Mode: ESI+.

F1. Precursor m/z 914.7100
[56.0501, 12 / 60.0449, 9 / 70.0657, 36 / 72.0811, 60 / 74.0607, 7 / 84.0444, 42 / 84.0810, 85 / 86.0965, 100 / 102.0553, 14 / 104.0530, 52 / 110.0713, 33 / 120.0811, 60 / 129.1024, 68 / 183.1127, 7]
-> Low-mass fragments fit 129.1024 C6H13N2O+, 120.0811 C8H10N+, 110.0713 C5H8N3+, 102.0553 C4H8NO2+, 86.0965 C5H12N+, 84.0810 C5H10N+, 84.0444 C4H6NO+, 72.0811 C4H10N+, 70.0657 C4H8N+, 60.0449 C2H6NO+. Commonly read as 120.0811 (phenylalanine immonium), 110.0713 (histidine immonium), 86.0965 (leucine or isoleucine immonium), though other structures fit. It comes off at 4.2 min.

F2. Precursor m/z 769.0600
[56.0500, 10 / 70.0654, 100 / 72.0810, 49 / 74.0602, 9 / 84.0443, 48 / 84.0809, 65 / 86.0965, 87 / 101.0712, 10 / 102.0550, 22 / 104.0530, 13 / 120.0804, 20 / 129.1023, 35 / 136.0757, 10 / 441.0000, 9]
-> Low-mass fragments fit 136.0757 C8H10NO+, 129.1023 C6H13N2O+, 120.0804 C8H10N+, 102.0550 C4H8NO2+, 101.0712 C4H9N2O+, 86.0965 C5H12N+, 84.0809 C5H10N+, 84.0443 C4H6NO+, 74.0602 C3H8NO+, 72.0810 C4H10N+, 70.0654 C4H8N+, 56.0500 C3H6N+. Commonly read as 120.0804 (phenylalanine immonium), 86.0965 (leucine or isoleucine immonium), 84.0809 (lysine or pipecolate immonium), though other structures fit. It comes off at 4.3 min.

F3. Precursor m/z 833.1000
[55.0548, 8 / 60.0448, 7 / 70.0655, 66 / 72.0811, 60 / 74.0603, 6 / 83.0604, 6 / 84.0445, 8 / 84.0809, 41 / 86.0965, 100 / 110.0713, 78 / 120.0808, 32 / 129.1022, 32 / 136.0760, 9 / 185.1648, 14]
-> Low-mass fragments fit 136.0760 C8H10NO+, 129.1022 C6H13N2O+, 120.0808 C8H10N+, 110.0713 C5H8N3+, 86.0965 C5H12N+, 84.0809 C5H10N+, 84.0445 C4H6NO+, 83.0604 C4H7N2+, 74.0603 C3H8NO+, 72.0811 C4H10N+, 70.0655 C4H8N+, 60.0448 C2H6NO+, 55.0548 C4H7+. Commonly read as 120.0808 (phenylalanine immonium), 110.0713 (histidine immonium), 86.0965 (leucine or isoleucine immonium), though other structures fit. It comes off at 4.5 min.

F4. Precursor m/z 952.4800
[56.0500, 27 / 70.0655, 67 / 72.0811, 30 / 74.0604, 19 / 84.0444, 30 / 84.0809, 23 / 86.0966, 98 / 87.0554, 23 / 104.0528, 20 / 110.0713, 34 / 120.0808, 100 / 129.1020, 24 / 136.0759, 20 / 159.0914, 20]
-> Low-mass fragments fit 159.0914 C10H11N2+, 136.0759 C8H10NO+, 129.1020 C6H13N2O+, 120.0808 C8H10N+, 110.0713 C5H8N3+, 87.0554 C3H7N2O+, 86.0966 C5H12N+, 84.0809 C5H10N+, 84.0444 C4H6NO+, 74.0604 C3H8NO+, 72.0811 C4H10N+, 70.0655 C4H8N+, 56.0500 C3H6N+. Commonly read as 159.0914 (tryptophan immonium), 136.0759 (tyrosine immonium), 120.0808 (phenylalanine immonium), though other structures fit. It comes off at 4.5 min.

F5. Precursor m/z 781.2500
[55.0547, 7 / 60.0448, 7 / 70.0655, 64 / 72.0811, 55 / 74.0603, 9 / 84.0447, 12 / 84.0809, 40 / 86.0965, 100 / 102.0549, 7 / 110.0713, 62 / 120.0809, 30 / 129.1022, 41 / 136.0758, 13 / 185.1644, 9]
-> Low-mass fragments fit 136.0758 C8H10NO+, 129.1022 C6H13N2O+, 120.0809 C8H10N+, 110.0713 C5H8N3+, 102.0549 C4H8NO2+, 86.0965 C5H12N+, 84.0809 C5H10N+, 84.0447 C4H6NO+, 74.0603 C3H8NO+, 72.0811 C4H10N+, 70.0655 C4H8N+, 60.0448 C2H6NO+, 55.0547 C4H7+. Commonly read as 120.0809 (phenylalanine immonium), 110.0713 (histidine immonium), 86.0965 (leucine or isoleucine immonium), though other structures fit. It comes off at 4.5 min.

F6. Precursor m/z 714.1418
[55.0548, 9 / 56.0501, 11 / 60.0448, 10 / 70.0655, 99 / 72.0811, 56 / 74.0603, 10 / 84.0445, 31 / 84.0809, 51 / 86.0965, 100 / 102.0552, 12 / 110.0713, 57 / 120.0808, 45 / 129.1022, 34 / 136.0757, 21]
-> Tentative formulas, best first: C31H28N3O17+ (score 0.18, explains 97%). Low-mass fragments fit 136.0757 C8H10NO+, 129.1022 C6H13N2O+, 120.0808 C8H10N+, 110.0713 C5H8N3+, 102.0552 C4H8NO2+, 86.0965 C5H12N+, 84.0809 C5H10N+, 84.0445 C4H6NO+, 74.0603 C3H8NO+, 72.0811 C4H10N+, 70.0655 C4H8N+, 60.0448 C2H6NO+, 56.0501 C3H6N+, 55.0548 C4H7+. Commonly read as 136.0757 (tyrosine immonium), 120.0808 (phenylalanine immonium), 110.0713 (histidine immonium), though other structures fit. It comes off at 4.6 min.

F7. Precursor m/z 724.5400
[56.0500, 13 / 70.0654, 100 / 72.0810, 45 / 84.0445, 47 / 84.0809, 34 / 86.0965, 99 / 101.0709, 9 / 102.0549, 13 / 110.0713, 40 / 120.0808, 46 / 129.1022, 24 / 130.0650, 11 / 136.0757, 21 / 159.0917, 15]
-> Low-mass fragments fit 159.0917 C10H11N2+, 136.0757 C8H10NO+, 130.0650 C9H8N+, 129.1022 C6H13N2O+, 120.0808 C8H10N+, 110.0713 C5H8N3+, 102.0549 C4H8NO2+, 101.0709 C4H9N2O+, 86.0965 C5H12N+, 84.0809 C5H10N+, 84.0445 C4H6NO+, 72.0810 C4H10N+, 70.0654 C4H8N+, 56.0500 C3H6N+. Commonly read as 159.0917 (tryptophan immonium), 136.0757 (tyrosine immonium), 120.0808 (phenylalanine immonium), though other structures fit. It comes off at 4.7 min.

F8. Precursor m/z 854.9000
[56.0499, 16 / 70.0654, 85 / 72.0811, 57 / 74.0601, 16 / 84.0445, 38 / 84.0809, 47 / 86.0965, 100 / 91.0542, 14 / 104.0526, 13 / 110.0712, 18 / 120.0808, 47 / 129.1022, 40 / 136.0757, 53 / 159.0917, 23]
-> Low-mass fragments fit 159.0917 C10H11N2+, 136.0757 C8H10NO+, 129.1022 C6H13N2O+, 120.0808 C8H10N+, 110.0712 C5H8N3+, 91.0542 C7H7+, 86.0965 C5H12N+, 84.0809 C5H10N+, 84.0445 C4H6NO+, 74.0601 C3H8NO+, 72.0811 C4H10N+, 70.0654 C4H8N+, 56.0499 C3H6N+. Commonly read as 159.0917 (tryptophan immonium), 136.0757 (tyrosine immonium), 120.0808 (phenylalanine immonium), though other structures fit. It comes off at 4.7 min.

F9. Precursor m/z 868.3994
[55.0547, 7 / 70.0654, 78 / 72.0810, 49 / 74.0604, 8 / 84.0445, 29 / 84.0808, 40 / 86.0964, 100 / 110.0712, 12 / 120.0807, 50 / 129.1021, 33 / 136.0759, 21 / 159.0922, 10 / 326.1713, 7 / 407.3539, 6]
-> Low-mass fragments fit 159.0922 C10H11N2+, 136.0759 C8H10NO+, 129.1021 C6H13N2O+, 120.0807 C8H10N+, 110.0712 C5H8N3+, 86.0964 C5H12N+, 84.0808 C5H10N+, 84.0445 C4H6NO+, 74.0604 C3H8NO+, 72.0810 C4H10N+, 70.0654 C4H8N+, 55.0547 C4H7+. Commonly read as 136.0759 (tyrosine immonium), 120.0807 (phenylalanine immonium), 86.0964 (leucine or isoleucine immonium), though other structures fit. It comes off at 4.8 min.

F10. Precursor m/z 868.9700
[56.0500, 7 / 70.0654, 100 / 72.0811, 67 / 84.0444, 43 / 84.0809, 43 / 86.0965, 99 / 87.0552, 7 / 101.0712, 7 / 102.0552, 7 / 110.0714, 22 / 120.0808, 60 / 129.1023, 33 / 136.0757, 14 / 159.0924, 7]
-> Low-mass fragments fit 136.0757 C8H10NO+, 129.1023 C6H13N2O+, 120.0808 C8H10N+, 110.0714 C5H8N3+, 102.0552 C4H8NO2+, 101.0712 C4H9N2O+, 87.0552 C3H7N2O+, 86.0965 C5H12N+, 84.0809 C5H10N+, 84.0444 C4H6NO+, 72.0811 C4H10N+, 70.0654 C4H8N+, 56.0500 C3H6N+. Commonly read as 120.0808 (phenylalanine immonium), 110.0714 (histidine immonium), 86.0965 (leucine or isoleucine immonium), though other structures fit. It comes off at 5.0 min.

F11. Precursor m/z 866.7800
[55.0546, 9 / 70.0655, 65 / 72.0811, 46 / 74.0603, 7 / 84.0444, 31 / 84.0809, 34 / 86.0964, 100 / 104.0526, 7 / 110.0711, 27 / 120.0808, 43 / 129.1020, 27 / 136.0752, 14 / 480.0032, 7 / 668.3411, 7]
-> Low-mass fragments fit 129.1020 C6H13N2O+, 120.0808 C8H10N+, 110.0711 C5H8N3+, 86.0964 C5H12N+, 84.0809 C5H10N+, 84.0444 C4H6NO+, 74.0603 C3H8NO+, 72.0811 C4H10N+, 70.0655 C4H8N+, 55.0546 C4H7+. Commonly read as 120.0808 (phenylalanine immonium), 110.0711 (histidine immonium), 86.0964 (leucine or isoleucine immonium), though other structures fit. It comes off at 5.2 min.

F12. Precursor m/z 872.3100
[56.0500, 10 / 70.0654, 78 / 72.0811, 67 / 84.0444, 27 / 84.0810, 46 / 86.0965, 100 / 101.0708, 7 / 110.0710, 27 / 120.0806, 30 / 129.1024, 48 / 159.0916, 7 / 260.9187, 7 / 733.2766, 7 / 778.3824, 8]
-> Low-mass fragments fit 159.0916 C10H11N2+, 129.1024 C6H13N2O+, 120.0806 C8H10N+, 110.0710 C5H8N3+, 101.0708 C4H9N2O+, 86.0965 C5H12N+, 84.0810 C5H10N+, 84.0444 C4H6NO+, 72.0811 C4H10N+, 70.0654 C4H8N+, 56.0500 C3H6N+. Commonly read as 120.0806 (phenylalanine immonium), 110.0710 (histidine immonium), 86.0965 (leucine or isoleucine immonium), though other structures fit. It comes off at 5.5 min.

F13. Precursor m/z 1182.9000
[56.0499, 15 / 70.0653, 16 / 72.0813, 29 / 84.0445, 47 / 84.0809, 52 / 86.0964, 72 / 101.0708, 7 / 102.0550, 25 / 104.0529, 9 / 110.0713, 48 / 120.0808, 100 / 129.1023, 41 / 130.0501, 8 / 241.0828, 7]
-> Low-mass fragments fit 130.0501 C5H8NO3+, 129.1023 C6H13N2O+, 120.0808 C8H10N+, 110.0713 C5H8N3+, 102.0550 C4H8NO2+, 101.0708 C4H9N2O+, 86.0964 C5H12N+, 84.0809 C5H10N+, 84.0445 C4H6NO+, 72.0813 C4H10N+, 70.0653 C4H8N+, 56.0499 C3H6N+. Commonly read as 120.0808 (phenylalanine immonium), 110.0713 (histidine immonium), 86.0964 (leucine or isoleucine immonium), though other structures fit. It comes off at 5.6 min.

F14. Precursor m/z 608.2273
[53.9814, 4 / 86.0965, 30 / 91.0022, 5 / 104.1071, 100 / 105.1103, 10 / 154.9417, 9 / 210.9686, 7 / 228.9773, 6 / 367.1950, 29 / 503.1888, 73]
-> Low-mass fragments fit 104.1071 C5H14NO+, 86.0965 C5H12N+. Commonly read as 104.1071 (choline), 86.0965 (leucine or isoleucine immonium), though other structures fit. It comes off at 6.0 min.

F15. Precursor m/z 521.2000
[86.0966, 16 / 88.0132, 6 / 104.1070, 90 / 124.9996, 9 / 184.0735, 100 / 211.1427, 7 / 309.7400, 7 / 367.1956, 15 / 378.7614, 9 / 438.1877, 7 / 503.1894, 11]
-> Tentative formulas, best first: C20H34N4O10P+ (score 0.20, explains 78%); C25H30N4NaO7+ (score 0.18, explains 78%). Losses from the precursor: H2O to 503.1894. Low-mass fragments fit 104.1070 C5H14NO+, 86.0966 C5H12N+. Commonly read as 104.1070 (choline), though other structures fit. It comes off at 6.1 min.

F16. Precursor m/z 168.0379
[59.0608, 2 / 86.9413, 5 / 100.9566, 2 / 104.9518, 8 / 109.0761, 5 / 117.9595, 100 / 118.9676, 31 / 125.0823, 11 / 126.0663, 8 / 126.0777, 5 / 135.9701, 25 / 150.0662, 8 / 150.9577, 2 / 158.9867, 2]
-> Unassigned. It comes off at 8.8 min.

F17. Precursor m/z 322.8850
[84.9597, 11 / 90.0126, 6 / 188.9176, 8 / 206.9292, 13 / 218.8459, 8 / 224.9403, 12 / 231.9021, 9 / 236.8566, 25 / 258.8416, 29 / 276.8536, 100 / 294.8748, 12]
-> Reads as inorganic or metal-containing ion. It comes off at 11.9 min.

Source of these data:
Source: Mus musculus
MS platform: Q Exactive
Preparation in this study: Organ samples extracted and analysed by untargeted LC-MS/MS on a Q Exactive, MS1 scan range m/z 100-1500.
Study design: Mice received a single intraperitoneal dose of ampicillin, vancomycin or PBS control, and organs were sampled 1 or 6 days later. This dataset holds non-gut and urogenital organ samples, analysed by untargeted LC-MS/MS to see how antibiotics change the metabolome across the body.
Material: brain
Sex: female
Project: ABX 3D Mouse Plates 22-28
Tags: 3DMouse
